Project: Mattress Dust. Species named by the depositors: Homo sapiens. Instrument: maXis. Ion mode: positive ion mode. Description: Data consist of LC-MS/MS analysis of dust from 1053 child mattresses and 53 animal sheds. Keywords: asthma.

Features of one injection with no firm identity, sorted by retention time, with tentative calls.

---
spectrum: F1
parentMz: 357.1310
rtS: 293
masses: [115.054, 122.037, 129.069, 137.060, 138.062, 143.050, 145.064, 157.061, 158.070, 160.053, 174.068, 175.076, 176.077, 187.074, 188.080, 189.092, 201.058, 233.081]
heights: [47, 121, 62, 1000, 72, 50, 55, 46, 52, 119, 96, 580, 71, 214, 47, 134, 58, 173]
annotation: ["C9H7+", null, "C10H9+", "C8H9O2+", null, "C10H7O+", "C10H9O+", null, null, null, null, "C11H11O2+", null, "C12H11O2+", null, "C12H13O2+", null, "C13H13O4+"]
Result: Tentatively Conidendrin, COc1cc(C2c3cc(O)c(OC)cc3CC3C(=O)OCC32)ccc1O (C20H20O6, [M+H]+). Likely class: Lignan lactones.
Structure candidates, most likely first: Conidendrin, COc1cc(C2c3cc(O)c(OC)cc3CC3C(=O)OCC32)ccc1O as [M+H]+ 0.65 | Nortrachelogenin, COc1cc(CC2COC(=O)C2(O)Cc2ccc(O)c(OC)c2)ccc1O as [M+H-H2O]+ 0.07 | not listed 0.28

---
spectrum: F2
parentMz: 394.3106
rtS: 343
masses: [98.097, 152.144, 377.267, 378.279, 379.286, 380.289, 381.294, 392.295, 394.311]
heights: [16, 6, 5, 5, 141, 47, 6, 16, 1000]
annotation: ["C6H12N+", "C10H18N+", null, null, null, null, null, null, "precursor"]
Result: Best ion formula, uncertain: C27H40NO+.
Structure candidates for C27H39NO [M+H]+, most likely first: CC1CCC2C(C)C3C(CC4C5CCC6=CC(=O)C=CC6(C)C5CCC43C)N2C1 (in silico) 0.16 | not listed 0.84

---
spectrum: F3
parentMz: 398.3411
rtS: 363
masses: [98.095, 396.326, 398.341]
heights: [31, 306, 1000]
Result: Ion formula C27H44NO+; adduct and structure open.

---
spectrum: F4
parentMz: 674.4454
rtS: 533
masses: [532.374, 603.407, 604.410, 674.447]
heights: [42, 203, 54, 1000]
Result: Ion C34H61N5NaO7+, likely [M+Na]+ of C34H61N5O7; structure open. Likely class: Peptidomimetics.
Structure candidates for C34H61N5O7 [M+Na]+, most likely first: emericellamide B, CCCCCCC(C)CC(C)C1OC(=O)C(C)NC(=O)C(C)NC(=O)C(CC(C)C)NC(=O)C(C(C)C)NC(=O)CNC(=O)C1C 0.42 | not listed 0.58

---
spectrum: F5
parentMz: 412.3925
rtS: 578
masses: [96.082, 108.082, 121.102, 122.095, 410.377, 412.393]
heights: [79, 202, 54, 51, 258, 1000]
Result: Formula candidates: C29H50N+ (score 0.85, explains 100%). If C29H50N+: fragment formulas: 122.095 C8H12N+, 121.102 C9H13+, 108.082 C7H10N+, 96.082 C6H10N+.

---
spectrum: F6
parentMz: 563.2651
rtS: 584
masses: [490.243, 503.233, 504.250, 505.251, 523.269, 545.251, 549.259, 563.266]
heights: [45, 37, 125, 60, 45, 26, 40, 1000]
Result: Formula candidates: C34H35N4O4+ (score 0.18, explains 100%). Neutral losses: H2O to 545.251.

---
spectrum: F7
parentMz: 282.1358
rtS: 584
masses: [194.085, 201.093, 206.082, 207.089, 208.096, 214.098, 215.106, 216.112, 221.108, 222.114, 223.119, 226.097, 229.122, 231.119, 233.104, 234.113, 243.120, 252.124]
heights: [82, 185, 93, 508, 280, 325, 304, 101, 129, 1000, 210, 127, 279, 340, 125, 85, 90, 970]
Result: Formula candidates: C14H20NO5+ (score 0.12, explains 75%). Neutral losses: CH2O to 252.124, C2H4O2 to 222.114.

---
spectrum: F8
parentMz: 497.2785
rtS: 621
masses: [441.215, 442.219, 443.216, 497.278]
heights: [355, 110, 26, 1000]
annotation: ["C24H35NaO4P+ (loss of C4H8)", null, null, "precursor"]
Result: Tentatively bis(2,4-ditert-butylphenyl) hydrogen phosphate, CC(C)(C)c1ccc(OP(=O)(O)Oc2ccc(C(C)(C)C)cc2C(C)(C)C)c(C(C)(C)C)c1 (C28H43O4P, [M+Na]+). Likely class: Organic phosphoric acids and derivatives. This ion alone may not settle the call.

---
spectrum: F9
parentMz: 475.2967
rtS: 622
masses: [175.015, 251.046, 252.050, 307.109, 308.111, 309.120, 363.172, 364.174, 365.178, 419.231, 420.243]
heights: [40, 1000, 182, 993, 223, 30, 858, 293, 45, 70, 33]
annotation: [null, null, null, "C16H20O4P+", null, null, "C20H28O4P+", null, null, "C24H36O4P+ (loss of C4H8)", null]
Result: Tentatively bis(2,4-ditert-butylphenyl) hydrogen phosphate, CC(C)(C)c1ccc(OP(=O)(O)Oc2ccc(C(C)(C)C)cc2C(C)(C)C)c(C(C)(C)C)c1 (C28H43O4P, [M+H]+). Likely class: Organic phosphoric acids and derivatives.
Structure candidates for C28H43O4P [M+H]+, most likely first: bis(2,4-ditert-butylphenyl) hydrogen phosphate, CC(C)(C)c1ccc(OP(=O)(O)Oc2ccc(C(C)(C)C)cc2C(C)(C)C)c(C(C)(C)C)c1 0.57 | not listed 0.43

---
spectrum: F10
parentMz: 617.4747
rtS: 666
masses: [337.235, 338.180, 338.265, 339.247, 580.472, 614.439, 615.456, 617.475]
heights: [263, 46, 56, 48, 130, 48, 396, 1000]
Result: Best ion formula, uncertain: C36H66NaO6+.

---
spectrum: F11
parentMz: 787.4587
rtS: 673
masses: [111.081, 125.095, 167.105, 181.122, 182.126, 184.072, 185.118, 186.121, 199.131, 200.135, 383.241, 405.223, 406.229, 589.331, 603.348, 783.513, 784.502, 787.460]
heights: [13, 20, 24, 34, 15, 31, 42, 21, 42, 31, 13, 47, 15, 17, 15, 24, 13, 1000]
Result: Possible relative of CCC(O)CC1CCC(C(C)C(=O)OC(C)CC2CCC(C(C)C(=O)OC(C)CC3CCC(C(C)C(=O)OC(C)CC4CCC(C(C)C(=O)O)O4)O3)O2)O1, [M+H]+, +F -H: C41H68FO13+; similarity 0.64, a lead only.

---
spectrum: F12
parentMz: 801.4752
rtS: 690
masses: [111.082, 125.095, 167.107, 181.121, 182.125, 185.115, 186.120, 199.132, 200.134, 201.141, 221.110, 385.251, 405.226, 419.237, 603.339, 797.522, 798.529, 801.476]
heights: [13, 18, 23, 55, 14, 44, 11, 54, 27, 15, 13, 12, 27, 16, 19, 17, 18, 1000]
annotation: ["C7H11O+", null, "C10H15O2+", null, null, null, null, null, null, null, null, null, null, null, null, null, null, "precursor"]
Result: Ion C43H70NaO12+, likely [M+Na]+ of C43H70O12; structure open.
Structure candidates for C43H70O12 [M+Na]+, most likely first: Trinactin, CCC1CC2CCC(O2)C(C)C(=O)OC(CC)CC2CCC(O2)C(C)C(=O)OC(CC)CC2CCC(O2)C(C)C(=O)OC(C)CC2CCC(O2)C(C)C(=O)O1 0.21 | CCC1CC2CCC(O2)C(C)C(=O)OC(C)CC2CCC(O2)C(C)C(=O)OC(C(C)C)CC2CCC(O2)C(C)C(=O)OC(C)CC2CCC(O2)C(C)C(=O)O1 0.15 | CCC1CC2CCC(O2)C(C)C(=O)OC(C)CC2CCC(O2)C(C)C(=O)OC(C)CC2CCC(O2)C(C)C(=O)OC(C(C)C)CC2CCC(O2)C(C)C(=O)O1 (in silico) 0.03 | not listed 0.61

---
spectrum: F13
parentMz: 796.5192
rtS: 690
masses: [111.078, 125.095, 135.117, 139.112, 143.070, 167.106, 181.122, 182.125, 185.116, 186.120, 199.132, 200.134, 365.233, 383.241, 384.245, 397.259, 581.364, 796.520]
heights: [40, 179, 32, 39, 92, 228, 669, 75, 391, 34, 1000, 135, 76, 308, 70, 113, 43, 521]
annotation: [null, "C8H13O+", null, null, "C7H11O3+", "C10H15O2+", "C11H17O2+", null, "C10H17O3+", null, "C11H19O3+", null, "C21H33O5+", "C21H35O6+", null, "C22H37O6+", "C32H53O9+", "precursor"]
Result: [M+NH4]+ of C43H70O12; a weak lead is CCC1CC2CCC(O2)C(C)C(=O)OC(C)CC2CCC(O2)C(C)C(=O)OC(C(C)C)CC2CCC(O2)C(C)C(=O)OC(C)CC2CCC(O2)C(C)C(=O)O1 or something close to it. Likely class: Macrolides and analogues.
Structure candidates for C43H70O12 [M+NH4]+, most likely first: Trinactin, CCC1CC2CCC(O2)C(C)C(=O)OC(CC)CC2CCC(O2)C(C)C(=O)OC(CC)CC2CCC(O2)C(C)C(=O)OC(C)CC2CCC(O2)C(C)C(=O)O1 0.30 | CCC1CC2CCC(O2)C(C)C(=O)OC(C)CC2CCC(O2)C(C)C(=O)OC(C(C)C)CC2CCC(O2)C(C)C(=O)OC(C)CC2CCC(O2)C(C)C(=O)O1 0.30 | not listed 0.40

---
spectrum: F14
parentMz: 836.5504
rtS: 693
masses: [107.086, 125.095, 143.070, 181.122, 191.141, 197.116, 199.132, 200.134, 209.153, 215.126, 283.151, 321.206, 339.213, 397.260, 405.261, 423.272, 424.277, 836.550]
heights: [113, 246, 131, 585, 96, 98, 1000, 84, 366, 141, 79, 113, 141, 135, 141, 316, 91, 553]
annotation: ["C8H11+", "C8H13O+", "C7H11O3+", "C11H17O2+", "C13H19O+", "C11H17O3+", "C11H19O3+", null, "C13H21O2+", "C11H19O4+", null, "C19H29O4+", null, "C22H37O6+", null, null, null, "precursor"]
Result: Best ion formula, uncertain: C46H78NO12+.
Structure candidates for C46H74O12 [M+NH4]+, most likely first: CCC1CC2CCC(O2)C(C)C(=O)OC(C(C)C)CC2CCC(O2)C(C)C(=O)OC(C(C)C)CC2CCC(O2)C(C)C(=O)OC(CC)CC2C=CC(O2)C(C)C(=O)O1 (in silico) 0.09 | CCC1CC2CCC(O2)C(C)C(=O)OC(CC)CC2CCC(O2)C(C)C(=O)OC(C(C)C)CC2CCC(O2)C(C)C(=O)OC(C(C)C)CC2C=CC(O2)C(C)C(=O)O1 (in silico) 0.04 | not listed 0.87

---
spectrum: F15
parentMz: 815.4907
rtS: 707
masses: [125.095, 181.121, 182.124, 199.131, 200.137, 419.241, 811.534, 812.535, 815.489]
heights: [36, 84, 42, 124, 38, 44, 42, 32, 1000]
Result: [M+Na]+ of C44H72O12; a weak lead is CCC1CC2CCC(O2)C(C)C(=O)OC(C)CC2CCC(O2)C(C)C(=O)OC(C(C)C)CC2CCC(O2)C(C)C(=O)OC(CC)CC2CCC(O2)C(C)C(=O)O1 or something close to it.
Structure candidates for C44H72O12 [M+Na]+, most likely first: Tetranactin, CCC1CC2CCC(O2)C(C)C(=O)OC(CC)CC2CCC(O2)C(C)C(=O)OC(CC)CC2CCC(O2)C(C)C(=O)OC(CC)CC2CCC(O2)C(C)C(=O)O1 0.27 | CCC1CC2CCC(O2)C(C)C(=O)OC(C)CC2CCC(O2)C(C)C(=O)OC(C(C)C)CC2CCC(O2)C(C)C(=O)OC(CC)CC2CCC(O2)C(C)C(=O)O1 0.22 | CCC1CC2CCC(O2)C(C)C(=O)CC(CC)OC2CCC(O2)C(C)C(=O)OC(CC)CC2CCC(O2)C(C)C(=O)OC(CC)CC2CCC(O2)C(C)C(=O)O1 0.07 | CCC1CC2CCC(O2)C(C)C(=O)OC(C(C)C)CC2CCC(O2)C(C)C(=O)OC(CC)CC2CCC(O2)C(C)C(=O)OC(C)CC2CCC(O2)C(C)C(=O)O1 0.03 | not listed 0.41

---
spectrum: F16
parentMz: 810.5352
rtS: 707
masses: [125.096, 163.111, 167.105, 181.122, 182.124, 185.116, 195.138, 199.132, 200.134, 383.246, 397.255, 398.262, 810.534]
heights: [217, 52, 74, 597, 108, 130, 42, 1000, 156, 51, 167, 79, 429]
annotation: ["C8H13O+", "C11H15O+", "C10H15O2+", "C11H17O2+", null, "C10H17O3+", "C12H19O2+", "C11H19O3+", null, null, null, null, "precursor"]
Result: [M+NH4]+ of C44H72O12; a weak lead is CCC1CC2CCC(O2)C(C)C(=O)OC(C)CC2CCC(O2)C(C)C(=O)OC(C(C)C)CC2CCC(O2)C(C)C(=O)OC(CC)CC2CCC(O2)C(C)C(=O)O1 or something close to it.
Structure candidates for C44H72O12 [M+NH4]+, most likely first: CCC1CC2CCC(O2)C(C)C(=O)OC(C)CC2CCC(O2)C(C)C(=O)OC(C(C)C)CC2CCC(O2)C(C)C(=O)OC(CC)CC2CCC(O2)C(C)C(=O)O1 0.31 | Tetranactin, CCC1CC2CCC(O2)C(C)C(=O)OC(CC)CC2CCC(O2)C(C)C(=O)OC(CC)CC2CCC(O2)C(C)C(=O)OC(CC)CC2CCC(O2)C(C)C(=O)O1 0.23 | CCC1CC2CCC(O2)C(C)C(=O)OC(C(C)C)CC2CCC(O2)C(C)C(=O)OC(CC)CC2CCC(O2)C(C)C(=O)OC(C)CC2CCC(O2)C(C)C(=O)O1 0.11 | not listed 0.35
